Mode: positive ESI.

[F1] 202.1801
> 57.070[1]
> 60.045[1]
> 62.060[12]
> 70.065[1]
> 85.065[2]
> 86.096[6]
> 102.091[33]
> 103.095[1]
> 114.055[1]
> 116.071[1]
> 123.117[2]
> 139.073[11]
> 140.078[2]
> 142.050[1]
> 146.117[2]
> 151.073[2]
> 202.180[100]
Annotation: Likely 4-Hydroxy-1-(2-hydroxyethyl)-2,2,6,6-tetramethylpiperidine, CC1(C)CC(O)CC(C)(C)N1CCO (C11H23NO2, [M+H]+). Eluted at 22 s.
Fragment ions: 62.060 C2H8NO+ (loss of C9H16O); 85.065 C5H9O+ (loss of C6H15NO); 86.096 C5H12N+ (loss of C6H12O2); 102.091 C5H12NO+ (loss of C6H12O); 116.071 C5H10NO2+ (loss of C6H14); 123.117 C9H15+ (loss of C2H9NO2); 146.117 C7H16NO2+ (loss of C4H8); 202.180 C11H24NO2+ precursor
Candidates for C11H23NO2 [M+H]+, with the chance of each: 4-Hydroxy-1-(2-hydroxyethyl)-2,2,6,6-tetramethylpiperidine, CC1(C)CC(O)CC(C)(C)N1CCO (0.75); 1-(2-hydroxyethyl)-2,2,5,6-tetramethylpiperidin-4-ol, CC1C(O)CC(C)(C)N(CCO)C1C (0.04); 1-(2-hydroxyethyl)-2,2,5,5-tetramethylpiperidin-4-ol, CC1(C)CN(CCO)C(C)(C)CC1O (0.04); none of these (0.17)

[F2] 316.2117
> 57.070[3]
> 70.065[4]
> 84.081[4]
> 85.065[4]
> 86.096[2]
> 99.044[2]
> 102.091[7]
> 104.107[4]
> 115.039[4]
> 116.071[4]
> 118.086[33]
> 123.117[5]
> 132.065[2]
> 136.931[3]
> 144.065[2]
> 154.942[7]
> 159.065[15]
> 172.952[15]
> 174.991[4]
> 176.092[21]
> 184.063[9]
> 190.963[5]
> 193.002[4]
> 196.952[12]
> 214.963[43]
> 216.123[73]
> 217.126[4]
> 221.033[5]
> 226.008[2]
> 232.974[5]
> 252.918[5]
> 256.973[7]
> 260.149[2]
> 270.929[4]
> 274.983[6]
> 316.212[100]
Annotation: Ion C16H30NO5+, likely [M+H]+ of C16H29NO5; structure open. A better scan would help confirm this. Eluted at 18 s.
Fragment ions: 57.070 C4H9+; 70.065 C4H8N+; 84.081 C5H10N+; 85.065 C5H9O+; 102.091 C5H12NO+; 104.107 C5H14NO+; 115.039 C5H7O3+; 116.071 C5H10NO2+; 118.086 C5H12NO2+ (loss of C11H18O3); 123.117 C9H15+ (loss of C7H15NO5); 159.065 C7H11O4+ (loss of C9H19NO); 176.092 C7H14NO4+ (loss of C9H16O); 216.123 C10H18NO4+ (loss of C6H12O); 316.212 C16H30NO5+ precursor
Candidates for C16H29NO5 [M+H]+, with the chance of each: COC(=O)CCC(=O)OCCN1C(C)(C)CC(O)CC1(C)C (0.31); C=C(CC(=O)OC)OOCCN1C(C)(C)CC(O)CC1(C)C (0.12); COC(=O)CCC(=O)OCCN1C(C)(C)CCC(O)C1(C)C (0.05); none of these (0.52)

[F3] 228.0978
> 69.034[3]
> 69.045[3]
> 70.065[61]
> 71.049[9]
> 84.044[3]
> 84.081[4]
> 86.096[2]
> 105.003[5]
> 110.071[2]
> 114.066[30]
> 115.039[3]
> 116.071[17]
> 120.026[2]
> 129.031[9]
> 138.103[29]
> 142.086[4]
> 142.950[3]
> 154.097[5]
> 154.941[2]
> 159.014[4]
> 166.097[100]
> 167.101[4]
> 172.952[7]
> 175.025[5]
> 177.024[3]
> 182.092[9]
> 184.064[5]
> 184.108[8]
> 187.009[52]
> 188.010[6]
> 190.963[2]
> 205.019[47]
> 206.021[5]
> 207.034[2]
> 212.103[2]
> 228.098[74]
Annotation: Ion C9H14N3O4+, likely [M+H]+ of C9H13N3O4; structure open. Eluted at 18 s.
Fragment ions: 70.065 C4H8N+ (loss of C5H6N2O4); 71.049 C4H7O+ (loss of C5H7N3O3); 114.066 C4H8N3O+ (loss of C5H6O3); 116.071 C5H10NO2+ (loss of C4H4N2O2); 138.103 C7H12N3+ (loss of C2H2O4); 142.086 C7H12NO2+ (loss of C2H2N2O2); 154.097 C7H12N3O+ (loss of C2H2O3); 166.097 C8H12N3O+ (loss of CH2O3); 182.092 C8H12N3O2+ (loss of CH2O2); 184.108 C8H14N3O2+ (loss of CO2); 228.098 C9H14N3O4+ precursor

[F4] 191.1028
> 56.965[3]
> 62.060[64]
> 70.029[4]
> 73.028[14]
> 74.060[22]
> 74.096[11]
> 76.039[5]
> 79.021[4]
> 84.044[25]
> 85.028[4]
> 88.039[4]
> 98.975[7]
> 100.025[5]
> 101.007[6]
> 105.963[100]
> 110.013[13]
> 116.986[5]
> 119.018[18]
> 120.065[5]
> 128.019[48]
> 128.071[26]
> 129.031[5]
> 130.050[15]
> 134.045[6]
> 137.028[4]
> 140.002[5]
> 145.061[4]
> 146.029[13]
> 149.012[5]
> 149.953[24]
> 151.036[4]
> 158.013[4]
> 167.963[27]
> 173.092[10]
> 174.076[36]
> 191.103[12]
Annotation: Ion C7H15N2O4+, likely [M+H]+ of C7H14N2O4; structure open. Eluted at 16 s.

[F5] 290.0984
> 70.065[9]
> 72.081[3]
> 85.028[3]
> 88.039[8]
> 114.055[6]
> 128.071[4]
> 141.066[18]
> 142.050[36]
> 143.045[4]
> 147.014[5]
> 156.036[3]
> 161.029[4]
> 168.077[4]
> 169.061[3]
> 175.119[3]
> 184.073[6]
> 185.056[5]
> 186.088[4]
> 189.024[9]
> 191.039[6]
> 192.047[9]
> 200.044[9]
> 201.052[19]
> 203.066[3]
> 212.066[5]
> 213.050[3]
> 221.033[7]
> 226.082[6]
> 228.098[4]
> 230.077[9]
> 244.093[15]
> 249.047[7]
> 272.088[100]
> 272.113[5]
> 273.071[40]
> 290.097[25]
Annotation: Composition C10H16N3O7+; not identified further. A better scan would help confirm this. Eluted at 18 s.
Fragment ions: 70.065 C4H8N+; 88.039 C3H6NO2+; 114.055 C5H8NO2+ (loss of C5H8N2O5); 141.066 C6H9N2O2+ (loss of C4H7NO5); 142.050 C6H8NO3+ (loss of C4H8N2O4); 143.045 C5H7N2O3+ (loss of C5H9NO4); 185.056 C7H9N2O4+ (loss of C3H7NO3); 186.088 C7H12N3O3+ (loss of C3H4O4); 212.066 C8H10N3O4+ (loss of C2H6O3); 226.082 C9H12N3O4+ (loss of CH2O2 + H2O); 228.098 C9H14N3O4+ (loss of CH2O3); 230.077 C8H12N3O5+ (loss of C2H4O2); 244.093 C9H14N3O5+ (loss of CH2O2); 272.088 C10H14N3O6+ (loss of H2O); 290.097 C10H16N3O7+ precursor

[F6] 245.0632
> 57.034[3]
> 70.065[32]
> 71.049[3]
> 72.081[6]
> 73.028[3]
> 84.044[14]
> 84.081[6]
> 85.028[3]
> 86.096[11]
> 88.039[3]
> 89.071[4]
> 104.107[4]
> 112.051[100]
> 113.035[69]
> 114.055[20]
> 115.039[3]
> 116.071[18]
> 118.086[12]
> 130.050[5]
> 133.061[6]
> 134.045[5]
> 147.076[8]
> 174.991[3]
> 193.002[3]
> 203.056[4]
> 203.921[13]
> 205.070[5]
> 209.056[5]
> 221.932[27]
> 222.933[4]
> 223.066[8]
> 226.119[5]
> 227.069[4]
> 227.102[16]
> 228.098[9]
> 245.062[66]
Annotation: Fragments with one fitting formula: 114.055 C5H8NO2+, 113.035 C4H5N2O2+, 112.051 C4H6N3O+, 84.044 C4H6NO+, 70.065 C4H8N+. Formula: undetermined. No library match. Eluted at 19 s.

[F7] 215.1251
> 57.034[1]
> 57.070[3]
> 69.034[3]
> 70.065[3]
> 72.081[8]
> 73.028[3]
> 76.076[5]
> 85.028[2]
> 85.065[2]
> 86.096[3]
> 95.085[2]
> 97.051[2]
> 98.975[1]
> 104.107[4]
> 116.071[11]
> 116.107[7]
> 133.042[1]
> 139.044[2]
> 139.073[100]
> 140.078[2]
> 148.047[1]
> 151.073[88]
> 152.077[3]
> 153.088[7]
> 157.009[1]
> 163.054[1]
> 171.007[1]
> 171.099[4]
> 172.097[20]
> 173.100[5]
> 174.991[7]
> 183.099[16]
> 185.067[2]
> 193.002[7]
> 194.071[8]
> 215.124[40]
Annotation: Tentatively 2-N,4-N-bis(methoxymethyl)-1,3,5-triazine-2,4,6-triamine, COCNc1nc(N)nc(NCOC)n1 (C7H14N6O2, [M+H]+). Eluted at 18 s.
Fragment ions: 72.081 C4H10N+ (loss of C3H5N5O2); 76.076 C3H10NO+ (loss of C4H5N5O); 183.099 C6H11N6O+ (loss of CH4O); 215.124 C7H15N6O2+ precursor
Candidates for C7H14N6O2 [M+H]+, with the chance of each: 2-N,4-N-bis(methoxymethyl)-1,3,5-triazine-2,4,6-triamine, COCNc1nc(N)nc(NCOC)n1 (0.66); 2-N,2-N-bis(methoxymethyl)-1,3,5-triazine-2,4,6-triamine, COCN(COC)c1nc(N)nc(N)n1 (0.10); none of these (0.24)

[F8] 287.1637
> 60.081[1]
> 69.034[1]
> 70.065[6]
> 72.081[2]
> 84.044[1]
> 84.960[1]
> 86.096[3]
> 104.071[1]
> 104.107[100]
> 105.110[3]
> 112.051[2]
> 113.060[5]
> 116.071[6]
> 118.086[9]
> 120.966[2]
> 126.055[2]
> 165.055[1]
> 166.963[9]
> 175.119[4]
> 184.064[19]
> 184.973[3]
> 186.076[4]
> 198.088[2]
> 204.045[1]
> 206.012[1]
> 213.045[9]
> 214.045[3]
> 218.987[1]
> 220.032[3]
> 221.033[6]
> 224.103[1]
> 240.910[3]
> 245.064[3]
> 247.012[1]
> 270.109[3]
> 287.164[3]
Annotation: Composition C18H23O3+; not identified further. A better scan would help confirm this. Much of the strong signal is not assigned to this ion. Eluted at 16 s.

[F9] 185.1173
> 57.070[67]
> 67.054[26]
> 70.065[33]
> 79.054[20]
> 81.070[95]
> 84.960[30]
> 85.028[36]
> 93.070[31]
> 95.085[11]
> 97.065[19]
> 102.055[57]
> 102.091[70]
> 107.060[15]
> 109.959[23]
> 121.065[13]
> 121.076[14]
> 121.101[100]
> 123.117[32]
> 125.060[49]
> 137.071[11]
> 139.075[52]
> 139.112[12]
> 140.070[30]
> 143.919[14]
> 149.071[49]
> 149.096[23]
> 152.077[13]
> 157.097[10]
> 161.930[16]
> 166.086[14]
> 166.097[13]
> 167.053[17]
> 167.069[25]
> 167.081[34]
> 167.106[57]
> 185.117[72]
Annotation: Neutral losses: H2O to 167.106, 2 H2O to 149.096, C2H6O to 139.075, CH2O2 + H2O to 121.101. Fragments with one fitting formula: 157.097 C7H13N2O2+, 140.070 C7H10NO2+, 139.112 C9H15O+, 139.075 C8H11O2+, 125.060 C7H9O2+, 123.117 C9H15+, 121.101 C9H13+, 97.065 C6H9O+, 95.085 C7H11+, 93.070 C7H9+, 85.028 C4H5O2+, 81.070 C6H9+, 79.054 C6H7+, 67.054 C5H7+, 57.070 C4H9+. Formula: undetermined. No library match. Eluted at 22 s.

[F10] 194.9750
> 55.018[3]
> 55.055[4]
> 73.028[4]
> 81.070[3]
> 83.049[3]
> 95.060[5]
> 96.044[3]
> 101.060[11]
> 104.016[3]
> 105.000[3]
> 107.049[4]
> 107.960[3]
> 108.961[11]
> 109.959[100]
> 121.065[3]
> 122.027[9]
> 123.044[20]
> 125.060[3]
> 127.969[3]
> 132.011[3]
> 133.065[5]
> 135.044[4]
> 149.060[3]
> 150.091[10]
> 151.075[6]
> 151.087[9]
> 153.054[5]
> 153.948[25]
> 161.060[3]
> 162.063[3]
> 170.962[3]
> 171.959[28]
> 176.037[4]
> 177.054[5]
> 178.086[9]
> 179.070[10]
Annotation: Reads as inorganic or metal-containing ion. A better scan would help confirm this. Eluted at 21 s.

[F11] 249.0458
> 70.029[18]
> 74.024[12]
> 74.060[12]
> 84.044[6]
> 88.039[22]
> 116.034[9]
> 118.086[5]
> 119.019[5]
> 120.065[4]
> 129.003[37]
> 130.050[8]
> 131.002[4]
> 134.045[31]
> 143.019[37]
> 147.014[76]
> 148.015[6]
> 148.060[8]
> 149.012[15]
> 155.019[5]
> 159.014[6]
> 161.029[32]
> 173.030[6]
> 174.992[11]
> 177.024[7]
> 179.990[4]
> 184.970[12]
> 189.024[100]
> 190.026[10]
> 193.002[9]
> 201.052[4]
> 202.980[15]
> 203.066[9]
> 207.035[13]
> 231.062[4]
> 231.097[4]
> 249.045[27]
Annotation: Neutral losses: C2H2O to 207.035, C2H4O2 to 189.024. Fragments with one fitting formula: 70.029 C3H4NO+. Formula: undetermined. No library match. Eluted at 18 s.

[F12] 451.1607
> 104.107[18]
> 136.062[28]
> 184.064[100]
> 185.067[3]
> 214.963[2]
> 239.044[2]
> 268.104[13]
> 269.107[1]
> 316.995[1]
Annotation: Fragments with one fitting formula: 136.062 C5H6N5+, 104.107 C5H14NO+. Formula: undetermined. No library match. Eluted at 19 s.

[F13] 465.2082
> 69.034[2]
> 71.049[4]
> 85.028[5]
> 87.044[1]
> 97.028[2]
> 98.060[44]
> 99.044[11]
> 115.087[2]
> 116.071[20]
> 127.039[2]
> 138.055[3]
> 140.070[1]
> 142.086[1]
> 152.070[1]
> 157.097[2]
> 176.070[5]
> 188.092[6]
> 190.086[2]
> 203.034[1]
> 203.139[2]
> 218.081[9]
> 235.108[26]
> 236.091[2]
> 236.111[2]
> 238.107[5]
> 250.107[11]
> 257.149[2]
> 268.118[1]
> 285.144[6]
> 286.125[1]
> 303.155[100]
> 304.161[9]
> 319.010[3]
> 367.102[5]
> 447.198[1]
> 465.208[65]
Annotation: Tentatively COC1=C(NC(CCC(N)=O)COC2OC(CO)C(O)C(O)C2O)CC(O)(CO)CC1=O or a related isomer (C19H32N2O11, [M+H]+). Eluted at 17 s.
Fragment ions: 71.049 C4H7O+; 85.028 C4H5O2+; 98.060 C5H8NO+; 99.044 C5H7O2+; 116.071 C5H10NO2+; 176.070 C10H10NO2+; 188.092 C8H14NO4+; 218.081 C12H12NO3+; 235.108 C12H15N2O3+; 238.107 C12H16NO4+; 250.107 C13H16NO4+; 285.144 C13H21N2O5+ (loss of C6H12O6); 303.155 C13H23N2O6+ (loss of C6H10O5); 465.208 C19H33N2O11+ precursor
Candidates for C19H32N2O11 [M+H]+, with the chance of each: COC1=C(NC(CCC(N)=O)COC2OC(CO)C(O)C(O)C2O)CC(O)(CO)CC1=O (0.26); COC1=C(NC(CCC(N)=O)COC2C(CO)OC(O)C(O)C2O)CC(O)(CO)CC1=O (0.13); none of these (0.61)

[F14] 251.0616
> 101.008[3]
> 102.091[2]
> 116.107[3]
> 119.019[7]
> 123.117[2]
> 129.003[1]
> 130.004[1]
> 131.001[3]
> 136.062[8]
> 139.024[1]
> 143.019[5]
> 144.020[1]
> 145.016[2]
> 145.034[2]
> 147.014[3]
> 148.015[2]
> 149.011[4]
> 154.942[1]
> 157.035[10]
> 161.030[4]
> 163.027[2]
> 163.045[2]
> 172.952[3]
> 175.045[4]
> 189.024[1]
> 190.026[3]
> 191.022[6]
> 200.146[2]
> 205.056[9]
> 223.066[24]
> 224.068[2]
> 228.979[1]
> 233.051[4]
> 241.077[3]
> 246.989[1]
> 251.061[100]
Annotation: Neutral losses: H2O to 233.051, CO to 223.066, CH2O2 to 205.056, C5H8O4 to 119.019. Formula: undetermined. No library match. Eluted at 17 s.

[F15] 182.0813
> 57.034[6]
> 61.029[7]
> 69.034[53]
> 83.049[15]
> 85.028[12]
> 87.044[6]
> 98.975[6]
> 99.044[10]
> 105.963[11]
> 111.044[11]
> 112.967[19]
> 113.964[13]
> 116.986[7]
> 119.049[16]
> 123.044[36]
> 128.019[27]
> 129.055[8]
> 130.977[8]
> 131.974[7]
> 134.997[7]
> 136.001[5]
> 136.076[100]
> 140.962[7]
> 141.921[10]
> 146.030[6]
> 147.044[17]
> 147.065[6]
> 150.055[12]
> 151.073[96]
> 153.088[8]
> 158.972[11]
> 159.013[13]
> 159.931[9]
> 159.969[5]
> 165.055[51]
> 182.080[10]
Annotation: Tentatively Tyrosine, NC(Cc1ccc(O)cc1)C(=O)O (C9H11NO3, [M+H]+). Eluted at 18 s.
Fragment ions: 57.034 C3H5O+ (loss of C6H7NO2); 61.029 C2H5O2+ (loss of C7H7NO); 69.034 C4H5O+ (loss of C5H7NO2); 83.049 C5H7O+ (loss of C4H5NO2); 85.028 C4H5O2+ (loss of C5H7NO); 87.044 C4H7O2+ (loss of C5H5NO); 99.044 C5H7O2+ (loss of C4H5NO); 111.044 C6H7O2+ (loss of C3H5NO); 119.049 C8H7O+ (loss of CH5NO2); 123.044 C7H7O2+ (loss of C2H5NO); 129.055 C6H9O3+ (loss of C3H3N); 136.076 C8H10NO+ (loss of CH2O2); 147.044 C9H7O2+ (loss of H2O + NH3); 150.055 C8H8NO2+ (loss of CH4O); 165.055 C9H9O3+ (loss of NH3); 182.080 C9H12NO3+ precursor
Candidates for C9H11NO3 [M+H]+, with the chance of each: Tyrosine, NC(Cc1ccc(O)cc1)C(=O)O (0.62); none of these (0.38)

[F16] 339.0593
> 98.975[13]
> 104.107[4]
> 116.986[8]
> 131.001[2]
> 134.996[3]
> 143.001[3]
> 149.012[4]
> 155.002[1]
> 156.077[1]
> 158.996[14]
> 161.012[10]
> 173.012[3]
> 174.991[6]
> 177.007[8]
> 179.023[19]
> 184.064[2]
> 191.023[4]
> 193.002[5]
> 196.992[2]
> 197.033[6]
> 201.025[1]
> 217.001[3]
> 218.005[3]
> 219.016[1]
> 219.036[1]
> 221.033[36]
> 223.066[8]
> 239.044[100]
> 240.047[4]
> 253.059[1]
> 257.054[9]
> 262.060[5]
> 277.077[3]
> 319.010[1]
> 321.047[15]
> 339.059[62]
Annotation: Reads as metal adduct ion. Eluted at 19 s.

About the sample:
Organism or sample type: Alternaria
Acquired on: Q Exactive
Sample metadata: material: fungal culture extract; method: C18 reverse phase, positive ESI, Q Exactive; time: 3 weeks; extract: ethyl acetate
Project: Chemical and Genetic Fungal Diversity
MassIVE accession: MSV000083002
